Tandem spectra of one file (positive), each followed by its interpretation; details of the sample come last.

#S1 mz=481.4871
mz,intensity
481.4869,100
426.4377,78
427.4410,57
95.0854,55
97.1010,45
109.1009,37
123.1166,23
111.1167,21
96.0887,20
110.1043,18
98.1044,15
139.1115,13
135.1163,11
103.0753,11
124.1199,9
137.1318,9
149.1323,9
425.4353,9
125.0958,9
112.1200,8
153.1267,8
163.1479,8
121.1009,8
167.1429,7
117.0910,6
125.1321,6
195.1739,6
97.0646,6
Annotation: By mass alone: 167.1429 C11H19O+, 163.1479 C12H19+, 149.1323 C11H17+, 139.1115 C9H15O+, 137.1318 C10H17+, 135.1163 C10H15+, 125.1321 C9H17+, 125.0958 C8H13O+, 123.1166 C9H15+, 121.1009 C9H13+, 117.0910 C6H13O2+, 111.1167 C8H15+, 109.1009 C8H13+, 103.0753 C5H11O2+, 97.1010 C7H13+, 97.0646 C6H9O+, 95.0854 C7H11+. Formula: undetermined. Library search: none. Retention time: 63.8 min.

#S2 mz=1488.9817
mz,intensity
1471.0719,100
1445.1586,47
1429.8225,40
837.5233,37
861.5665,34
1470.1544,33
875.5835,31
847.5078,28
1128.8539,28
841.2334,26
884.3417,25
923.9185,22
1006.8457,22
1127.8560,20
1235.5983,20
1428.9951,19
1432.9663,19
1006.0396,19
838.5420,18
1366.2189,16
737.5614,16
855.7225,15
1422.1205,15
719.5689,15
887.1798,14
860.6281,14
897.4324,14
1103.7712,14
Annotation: Ion formula probably C83H144NO17P2+. Some main peaks are unassigned, so the spectrum may be mixed. Retention time: 64.1 min.

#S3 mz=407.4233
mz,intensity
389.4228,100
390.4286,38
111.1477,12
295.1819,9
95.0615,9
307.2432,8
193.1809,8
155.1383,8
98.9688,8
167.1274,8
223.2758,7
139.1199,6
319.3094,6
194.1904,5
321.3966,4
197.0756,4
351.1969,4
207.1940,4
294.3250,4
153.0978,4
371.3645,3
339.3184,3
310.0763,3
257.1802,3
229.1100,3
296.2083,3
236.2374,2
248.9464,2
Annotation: Composition C28H55O+; not identified further. A better scan would help confirm this. Some main peaks are unassigned, so the spectrum may be mixed. Retention time: 63.9 min.

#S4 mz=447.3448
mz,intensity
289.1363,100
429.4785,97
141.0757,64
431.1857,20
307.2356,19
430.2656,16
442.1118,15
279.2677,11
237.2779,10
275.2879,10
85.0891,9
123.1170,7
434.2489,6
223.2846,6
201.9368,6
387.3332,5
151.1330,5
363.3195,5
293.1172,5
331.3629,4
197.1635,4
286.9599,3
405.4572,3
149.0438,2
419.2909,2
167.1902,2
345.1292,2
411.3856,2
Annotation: Ion formula probably C28H47O4+. A better scan would help confirm this. Some main peaks are unassigned, so the spectrum may be mixed. Retention time: 63.9 min.

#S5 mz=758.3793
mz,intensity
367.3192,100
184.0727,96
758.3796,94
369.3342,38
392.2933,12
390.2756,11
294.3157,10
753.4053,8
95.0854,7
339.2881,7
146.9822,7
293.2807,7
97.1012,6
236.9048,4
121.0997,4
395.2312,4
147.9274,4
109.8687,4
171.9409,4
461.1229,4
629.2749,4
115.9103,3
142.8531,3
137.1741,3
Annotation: By mass alone: 97.1012 C7H13+, 95.0854 C7H11+. Formula: undetermined. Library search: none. Retention time: 64.2 min.

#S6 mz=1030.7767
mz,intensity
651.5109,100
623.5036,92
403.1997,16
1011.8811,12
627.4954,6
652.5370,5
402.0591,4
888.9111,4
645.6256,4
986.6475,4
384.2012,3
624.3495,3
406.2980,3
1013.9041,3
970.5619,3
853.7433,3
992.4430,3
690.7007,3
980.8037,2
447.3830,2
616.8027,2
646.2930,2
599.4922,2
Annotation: Ion formula probably C61H109NO9P+. Retention time: 64.2 min.
Peaks: m/z 403.1997 C22H29NO6+•; m/z 623.5036 C41H67O4+; m/z 651.5109 C39H72O5P+
Ranked candidates for C61H108NO9P [M+H]+: CCC=CCC=CCC=CCC=CCC=CCCCCCCCC(=O)OCC(COP(=O)(O)OCCNC(=O)CCCCCCCCCCCCCCCCC)OC(=O)CCCCCCCC=CCCCC 4%; CCC=CCC=CCC=CCC=CCC=CCC=CCCCCCCCCCCC(=O)OCC(COP(=O)(O)OCCNC(=O)CCCCCCCCCCCCCCCCC)OC(=O)CCCCCCC 4%; CCC=CCC=CCC=CCC=CCC=CCC=CCCCCCCCCCCCCC(=O)OCC(COP(=O)(O)OCCNC(=O)CCCCCCCCCCCCCCCCC)OC(=O)CCCCC 3%; CCC=CCC=CCC=CCC=CCC=CCC=CCCCCCCCCCCCCCCC(=O)OCC(COP(=O)(O)OCCNC(=O)CCCCCCCCCCCCCCCCC)OC(=O)CCC 3%; CCC=CCC=CCC=CCC=CCC=CCC=CCCCCCCCCCCC(=O)OC(COC(=O)CCCCCCC)COP(=O)(O)OCCNC(=O)CCCCCCCCCCCCCCCCC 3%; other 83%

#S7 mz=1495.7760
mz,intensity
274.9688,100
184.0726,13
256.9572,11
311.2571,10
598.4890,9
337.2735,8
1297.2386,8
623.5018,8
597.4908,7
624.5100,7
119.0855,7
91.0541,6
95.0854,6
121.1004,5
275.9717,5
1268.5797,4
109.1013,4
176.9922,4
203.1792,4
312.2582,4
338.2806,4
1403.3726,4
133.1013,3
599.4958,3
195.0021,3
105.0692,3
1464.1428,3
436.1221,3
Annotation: By mass alone: 121.1004 C9H13+, 119.0855 C9H11+, 95.0854 C7H11+, 91.0541 C7H7+. Formula: undetermined. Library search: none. Retention time: 64.3 min.

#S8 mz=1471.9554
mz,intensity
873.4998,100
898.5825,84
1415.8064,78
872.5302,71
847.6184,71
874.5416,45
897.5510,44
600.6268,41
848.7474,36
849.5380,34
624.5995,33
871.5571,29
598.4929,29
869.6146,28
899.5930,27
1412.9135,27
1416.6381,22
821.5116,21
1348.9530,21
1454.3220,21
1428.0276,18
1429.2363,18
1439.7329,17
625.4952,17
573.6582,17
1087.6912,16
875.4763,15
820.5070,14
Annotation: Ion formula probably C81H142NaO17P2+. A better scan would help confirm this. Some main peaks are unassigned, so the spectrum may be mixed. Retention time: 64.2 min.

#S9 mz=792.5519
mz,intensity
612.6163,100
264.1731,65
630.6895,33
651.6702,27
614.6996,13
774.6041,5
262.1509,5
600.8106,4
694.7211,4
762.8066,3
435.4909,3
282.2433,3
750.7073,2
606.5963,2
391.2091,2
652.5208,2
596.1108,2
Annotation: Composition C45H79NO8P+; not identified further. A better scan would help confirm this. Some main peaks are unassigned, so the spectrum may be mixed. Retention time: 64.1 min.

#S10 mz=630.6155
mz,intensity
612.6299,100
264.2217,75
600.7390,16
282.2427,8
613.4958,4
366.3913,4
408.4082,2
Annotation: Composition C42H80NO2+; not identified further. A better scan would help confirm this. Some main peaks are unassigned, so the spectrum may be mixed. Retention time: 64.0 min.

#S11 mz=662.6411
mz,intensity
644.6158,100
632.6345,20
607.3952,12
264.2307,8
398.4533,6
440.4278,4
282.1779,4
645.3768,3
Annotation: Composition C43H84NO3+; not identified further. A better scan would help confirm this. Retention time: 63.9 min.

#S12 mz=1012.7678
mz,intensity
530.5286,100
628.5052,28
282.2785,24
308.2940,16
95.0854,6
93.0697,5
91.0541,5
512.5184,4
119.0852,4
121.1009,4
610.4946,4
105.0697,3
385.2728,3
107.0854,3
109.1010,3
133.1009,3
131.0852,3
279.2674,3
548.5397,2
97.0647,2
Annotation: By mass alone: 95.0854 C7H11+, 93.0697 C7H9+. Formula: undetermined. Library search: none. Retention time: 64.0 min.

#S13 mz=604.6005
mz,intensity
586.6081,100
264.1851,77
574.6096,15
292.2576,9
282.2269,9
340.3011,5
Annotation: Composition C40H78NO2+; not identified further. A better scan would help confirm this. Some main peaks are unassigned, so the spectrum may be mixed. Retention time: 63.8 min.

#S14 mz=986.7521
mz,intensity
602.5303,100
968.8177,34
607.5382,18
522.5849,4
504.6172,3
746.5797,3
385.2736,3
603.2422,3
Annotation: Ion C59H105NO8P+, likely [M+H]+ of C59H104NO8P; structure open. Likely class: Glycerophospholipids. Retention time: 63.8 min.
Peaks: m/z 602.5303 C42H68NO+

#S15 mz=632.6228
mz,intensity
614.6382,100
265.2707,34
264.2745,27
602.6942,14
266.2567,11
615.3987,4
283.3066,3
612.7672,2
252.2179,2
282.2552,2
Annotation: Ion formula probably C42H80NO2+. What was isolated is the M+2 isotope of that ion. Retention time: 63.8 min.

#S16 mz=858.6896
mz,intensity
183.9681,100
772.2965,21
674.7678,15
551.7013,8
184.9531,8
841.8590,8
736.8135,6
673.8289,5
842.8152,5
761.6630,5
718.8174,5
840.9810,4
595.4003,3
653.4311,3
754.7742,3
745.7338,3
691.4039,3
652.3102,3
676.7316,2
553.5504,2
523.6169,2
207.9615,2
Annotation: Ion formula probably C49H97NO8P+. A better scan would help confirm this. Some main peaks are unassigned, so the spectrum may be mixed. Retention time: 63.8 min.

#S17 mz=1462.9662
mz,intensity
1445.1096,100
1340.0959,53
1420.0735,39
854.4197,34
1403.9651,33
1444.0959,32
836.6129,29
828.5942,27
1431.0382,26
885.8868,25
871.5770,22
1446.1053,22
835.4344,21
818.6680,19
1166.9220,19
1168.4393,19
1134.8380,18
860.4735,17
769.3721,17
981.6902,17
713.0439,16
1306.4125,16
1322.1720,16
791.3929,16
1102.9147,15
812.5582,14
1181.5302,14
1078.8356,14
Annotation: Ion formula probably C81H142NO17P2+. Some main peaks are unassigned, so the spectrum may be mixed. Retention time: 64.1 min.

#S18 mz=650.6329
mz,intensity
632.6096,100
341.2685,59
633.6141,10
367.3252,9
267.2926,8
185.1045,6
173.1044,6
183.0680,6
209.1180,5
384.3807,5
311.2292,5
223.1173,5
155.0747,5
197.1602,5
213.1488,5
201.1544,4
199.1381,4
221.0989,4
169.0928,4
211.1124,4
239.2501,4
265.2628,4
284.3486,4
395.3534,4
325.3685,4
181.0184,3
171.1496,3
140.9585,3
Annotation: Ion formula probably C42H82NO3+. What was isolated is the M+2 isotope of that ion. Retention time: 63.9 min.

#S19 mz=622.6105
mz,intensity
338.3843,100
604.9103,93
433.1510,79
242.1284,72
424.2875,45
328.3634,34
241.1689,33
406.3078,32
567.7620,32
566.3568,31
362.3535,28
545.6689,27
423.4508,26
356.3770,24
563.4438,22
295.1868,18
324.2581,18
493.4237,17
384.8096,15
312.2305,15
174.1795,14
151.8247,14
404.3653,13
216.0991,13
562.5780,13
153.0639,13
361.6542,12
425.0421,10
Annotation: Ion formula probably C40H80NO3+. Some main peaks are unassigned, so the spectrum may be mixed. Retention time: 63.8 min.

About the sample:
Organism or sample type: Mus musculus
Mass spectrometer: LTQ Orbitrap Velos
Preparation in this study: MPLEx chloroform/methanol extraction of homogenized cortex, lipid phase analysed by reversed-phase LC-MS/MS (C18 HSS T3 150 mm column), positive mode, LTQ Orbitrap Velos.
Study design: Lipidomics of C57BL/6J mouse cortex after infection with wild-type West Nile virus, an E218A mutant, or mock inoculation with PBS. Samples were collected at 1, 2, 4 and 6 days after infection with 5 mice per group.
Material: brain cortex
Strain: C57BL/6J
Extract: MPLEx chloroform/methanol, lipid phase
Time: 6 days
Treatment: West Nile virus E218A mutant
Method: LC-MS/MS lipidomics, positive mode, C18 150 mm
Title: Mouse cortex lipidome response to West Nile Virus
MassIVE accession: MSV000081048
